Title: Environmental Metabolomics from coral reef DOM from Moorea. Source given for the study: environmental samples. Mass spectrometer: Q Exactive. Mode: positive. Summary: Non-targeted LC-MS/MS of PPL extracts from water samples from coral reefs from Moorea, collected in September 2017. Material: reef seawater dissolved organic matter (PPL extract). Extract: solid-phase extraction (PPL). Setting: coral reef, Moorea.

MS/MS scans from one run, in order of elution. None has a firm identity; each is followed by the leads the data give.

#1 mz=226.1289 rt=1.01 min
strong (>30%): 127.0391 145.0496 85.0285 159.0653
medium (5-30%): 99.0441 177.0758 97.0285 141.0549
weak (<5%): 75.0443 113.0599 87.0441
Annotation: Unknown.

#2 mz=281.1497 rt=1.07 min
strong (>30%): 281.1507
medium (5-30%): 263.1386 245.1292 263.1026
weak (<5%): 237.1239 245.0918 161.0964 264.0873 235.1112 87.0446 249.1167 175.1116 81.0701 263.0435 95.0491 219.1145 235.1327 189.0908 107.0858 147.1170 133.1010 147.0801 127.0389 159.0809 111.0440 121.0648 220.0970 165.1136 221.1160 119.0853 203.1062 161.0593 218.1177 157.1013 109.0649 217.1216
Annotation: Fragments with one fitting formula: 165.1136 C8H13N4+, 157.1013 C12H13+, 147.1170 C11H15+, 133.1010 C10H13+, 127.0389 C6H7O3+, 121.0648 C8H9O+, 119.0853 C9H11+, 111.0440 C6H7O2+, 109.0649 C7H9O+, 107.0858 C8H11+, 95.0491 C6H7O+, 87.0446 C4H7O2+, 81.0701 C6H9+.

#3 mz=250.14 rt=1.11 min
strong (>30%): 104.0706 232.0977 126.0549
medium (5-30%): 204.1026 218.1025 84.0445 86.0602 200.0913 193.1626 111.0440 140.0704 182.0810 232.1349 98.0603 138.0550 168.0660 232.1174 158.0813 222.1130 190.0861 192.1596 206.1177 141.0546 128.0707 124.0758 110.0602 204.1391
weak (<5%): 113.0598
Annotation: Fragments with one fitting formula: 158.0813 C7H12NO3+, 141.0546 C7H9O3+, 128.0707 C6H10NO2+, 126.0549 C6H8NO2+, 124.0758 C7H10NO+, 111.0440 C6H7O2+, 110.0602 C6H8NO+, 104.0706 C4H10NO2+, 98.0603 C5H8NO+, 86.0602 C4H8NO+, 84.0445 C4H6NO+. Commonly read as 84.0445 (glutamate or glutamine fragment), though other structures fit.
